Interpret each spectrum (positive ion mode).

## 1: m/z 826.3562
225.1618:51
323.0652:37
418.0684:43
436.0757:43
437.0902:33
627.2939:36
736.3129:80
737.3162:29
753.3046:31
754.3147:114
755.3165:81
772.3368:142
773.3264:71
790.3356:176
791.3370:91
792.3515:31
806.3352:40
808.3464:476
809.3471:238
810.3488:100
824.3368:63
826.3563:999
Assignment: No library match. Formula: undetermined. Losses from the precursor: H2O to 808.3464, 2 H2O to 790.3356. Observed at 334 s.

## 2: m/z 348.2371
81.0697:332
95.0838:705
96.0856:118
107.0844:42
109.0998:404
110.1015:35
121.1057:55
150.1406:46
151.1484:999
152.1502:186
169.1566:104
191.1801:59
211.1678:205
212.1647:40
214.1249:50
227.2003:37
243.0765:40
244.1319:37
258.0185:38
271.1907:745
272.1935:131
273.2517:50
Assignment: Ion C17H34NO6+, likely [M+NH4]+ of C17H30O6; structure open. This scan alone may not settle the call. (p = 0.86). Observed at 334 s.
Annotated peaks: 271.1907 C15H27O4+ (C2H7NO2 lost) | 211.1678 C13H23O2+ | 191.1801 C14H23+ | 151.1484 C11H19+ | 107.0844 C8H11+ | 81.0697 C6H9+

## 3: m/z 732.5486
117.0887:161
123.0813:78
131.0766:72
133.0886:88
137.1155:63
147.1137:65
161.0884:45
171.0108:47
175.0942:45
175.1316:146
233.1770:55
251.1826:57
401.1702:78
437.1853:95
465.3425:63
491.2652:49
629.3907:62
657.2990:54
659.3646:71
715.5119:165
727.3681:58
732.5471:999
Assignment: Best ion formula, uncertain: C36H78NO13+. This scan alone may not settle the call. Observed at 334 s.

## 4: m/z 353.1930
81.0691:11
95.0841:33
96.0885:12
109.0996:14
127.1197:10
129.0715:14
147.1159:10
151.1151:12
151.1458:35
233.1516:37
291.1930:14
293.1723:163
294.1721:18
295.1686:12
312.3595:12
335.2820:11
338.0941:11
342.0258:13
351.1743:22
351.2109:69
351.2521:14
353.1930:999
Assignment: Composition C17H30NaO6+; not identified further. This scan alone may not settle the call. (p = 0.91). Observed at 335 s.
Annotated peaks: 353.1930 precursor | 293.1723 C15H26NaO4+ (C2H4O2 lost) | 291.1930 C16H28NaO3+ (CH2O3 lost) | 147.1159 C11H15+ | 81.0691 C6H9+

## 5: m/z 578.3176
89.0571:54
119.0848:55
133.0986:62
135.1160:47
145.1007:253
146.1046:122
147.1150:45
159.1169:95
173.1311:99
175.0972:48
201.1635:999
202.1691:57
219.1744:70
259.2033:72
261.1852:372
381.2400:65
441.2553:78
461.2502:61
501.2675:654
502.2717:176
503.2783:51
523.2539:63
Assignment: Best ion formula, uncertain: C27H48NO12+. (p = 0.67). Observed at 335 s.
Annotated peaks: 501.2675 C25H41O10+ (C2H7NO2 lost) | 461.2502 C26H37O7+ | 381.2400 C25H33O3+ | 261.1852 C17H25O2+ | 219.1744 C15H23O+ | 201.1635 C15H21+ | 175.0972 C8H15O4+ | 173.1311 C13H17+ | 159.1169 C12H15+ | 145.1007 C11H13+ | 135.1160 C10H15+ | 119.0848 C9H11+

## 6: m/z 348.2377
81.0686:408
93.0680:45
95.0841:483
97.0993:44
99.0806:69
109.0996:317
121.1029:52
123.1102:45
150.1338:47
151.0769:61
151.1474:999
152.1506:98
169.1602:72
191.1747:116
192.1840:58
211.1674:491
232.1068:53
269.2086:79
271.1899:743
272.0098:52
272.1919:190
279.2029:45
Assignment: Composition C17H34NO6+; not identified further. This scan alone may not settle the call. Observed at 335 s.

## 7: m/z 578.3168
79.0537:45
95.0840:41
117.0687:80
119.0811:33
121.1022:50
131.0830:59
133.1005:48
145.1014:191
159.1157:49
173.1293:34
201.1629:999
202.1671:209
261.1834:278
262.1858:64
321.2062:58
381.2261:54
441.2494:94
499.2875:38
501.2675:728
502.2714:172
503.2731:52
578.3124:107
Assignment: Best ion formula, uncertain: C27H48NO12+. (p = 0.67). Observed at 336 s.
Annotated peaks: 578.3124 precursor | 501.2675 C25H41O10+ (C2H7NO2 lost) | 441.2494 C23H37O8+ | 381.2261 C21H33O6+ | 321.2062 C19H29O4+ | 261.1834 C17H25O2+ | 201.1629 C15H21+ | 159.1157 C12H15+ | 145.1014 C11H13+ | 133.1005 C10H13+ | 117.0687 C9H9+ | 79.0537 C6H7+

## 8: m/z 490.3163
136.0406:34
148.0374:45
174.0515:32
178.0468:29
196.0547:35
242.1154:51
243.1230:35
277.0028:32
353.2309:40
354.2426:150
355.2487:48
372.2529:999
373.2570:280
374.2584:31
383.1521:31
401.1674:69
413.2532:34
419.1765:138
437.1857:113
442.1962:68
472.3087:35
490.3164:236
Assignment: Best ion formula, uncertain: C28H44NO6+. (p = 0.80). Observed at 336 s.
Annotated peaks: 490.3164 precursor | 372.2529 C23H34NO3+ | 354.2426 C23H32NO2+

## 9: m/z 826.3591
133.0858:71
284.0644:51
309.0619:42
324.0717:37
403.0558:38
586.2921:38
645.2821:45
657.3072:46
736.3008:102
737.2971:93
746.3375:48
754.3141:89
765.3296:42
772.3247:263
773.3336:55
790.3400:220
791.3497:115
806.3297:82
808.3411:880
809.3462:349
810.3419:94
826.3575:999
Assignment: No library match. Formula: undetermined. Losses from the precursor: 2 H2O to 790.3400, 3 H2O to 772.3247. Observed at 336 s.

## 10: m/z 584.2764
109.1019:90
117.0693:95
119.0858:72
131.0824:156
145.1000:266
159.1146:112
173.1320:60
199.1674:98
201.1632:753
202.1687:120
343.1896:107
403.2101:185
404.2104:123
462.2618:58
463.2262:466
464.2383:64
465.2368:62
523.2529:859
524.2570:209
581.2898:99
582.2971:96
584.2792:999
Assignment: Best ion formula, uncertain: C27H44NaO12+. The selected precursor is its M+1 isotope peak. (p = 0.69). Observed at 336 s.

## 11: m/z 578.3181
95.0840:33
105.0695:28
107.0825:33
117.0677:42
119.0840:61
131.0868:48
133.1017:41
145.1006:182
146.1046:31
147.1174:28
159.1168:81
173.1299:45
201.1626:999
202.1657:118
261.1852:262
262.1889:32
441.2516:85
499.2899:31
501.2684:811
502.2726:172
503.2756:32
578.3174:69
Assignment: Best ion formula, uncertain: C27H48NO12+. (p = 0.67). Observed at 336 s.
Annotated peaks: 578.3174 precursor | 501.2684 C25H41O10+ (C2H7NO2 lost) | 261.1852 C17H25O2+ | 201.1626 C15H21+ | 159.1168 C12H15+ | 145.1006 C11H13+ | 133.1017 C10H13+

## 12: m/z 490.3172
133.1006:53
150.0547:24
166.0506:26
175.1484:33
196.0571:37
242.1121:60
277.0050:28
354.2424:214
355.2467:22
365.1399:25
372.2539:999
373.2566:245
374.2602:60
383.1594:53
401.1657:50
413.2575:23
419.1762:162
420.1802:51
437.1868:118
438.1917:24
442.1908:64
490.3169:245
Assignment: Best ion formula, uncertain: C28H44NO6+. (p = 0.80). Observed at 336 s.
Annotated peaks: 490.3169 precursor | 372.2539 C23H34NO3+ | 354.2424 C23H32NO2+ | 133.1006 C10H13+

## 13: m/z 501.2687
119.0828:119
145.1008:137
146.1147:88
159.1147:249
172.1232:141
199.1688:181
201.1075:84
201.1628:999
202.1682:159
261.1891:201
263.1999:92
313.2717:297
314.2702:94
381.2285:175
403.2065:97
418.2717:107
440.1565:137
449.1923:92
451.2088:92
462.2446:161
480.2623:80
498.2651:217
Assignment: Best ion formula, uncertain: C25H41O10+. This scan alone may not settle the call. (p = 0.82). Observed at 337 s.
Annotated peaks: 462.2446 C22H38O10+• | 381.2285 C21H33O6+ | 313.2717 C19H37O3+ | 263.1999 C17H27O2+ | 201.1628 C15H21+ | 199.1688 C12H23O2+ | 172.1232 C13H16+• | 145.1008 C11H13+

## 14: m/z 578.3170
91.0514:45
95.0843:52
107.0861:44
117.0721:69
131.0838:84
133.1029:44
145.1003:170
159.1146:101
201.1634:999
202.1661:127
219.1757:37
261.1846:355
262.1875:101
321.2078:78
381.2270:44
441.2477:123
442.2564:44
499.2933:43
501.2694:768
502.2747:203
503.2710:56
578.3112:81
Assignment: Best ion formula, uncertain: C27H48NO12+. (p = 0.67). Observed at 337 s.
Annotated peaks: 578.3112 precursor | 501.2694 C25H41O10+ (C2H7NO2 lost) | 442.2564 C26H36NO5+ | 441.2477 C23H37O8+ | 381.2270 C21H33O6+ | 261.1846 C17H25O2+ | 201.1634 C15H21+ | 145.1003 C11H13+ | 107.0861 C8H11+ | 95.0843 C7H11+

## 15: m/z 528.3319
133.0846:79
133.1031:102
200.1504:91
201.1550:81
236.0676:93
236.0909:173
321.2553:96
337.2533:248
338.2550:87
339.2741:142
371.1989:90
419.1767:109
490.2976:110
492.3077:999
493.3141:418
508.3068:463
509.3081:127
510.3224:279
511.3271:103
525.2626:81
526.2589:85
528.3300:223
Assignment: Best ion formula, uncertain: C31H46NO6+. (p = 0.57). Observed at 338 s.
Annotated peaks: 528.3300 precursor | 510.3224 C31H44NO5+ (H2O lost) | 492.3077 C31H42NO4+ (2 H2O lost) | 337.2533 C24H33O+ | 321.2553 C24H33+ | 236.0909 C12H14NO4+

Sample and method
Organism: Homo sapiens
Acquired on: maXis
Study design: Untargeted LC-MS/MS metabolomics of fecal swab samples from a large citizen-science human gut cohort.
Clinical group: unhealthy (not otherwise specified)
Extract: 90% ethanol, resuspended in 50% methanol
Material: feces
Dataset: AmericanGut3K dataset
Tags: Fecal
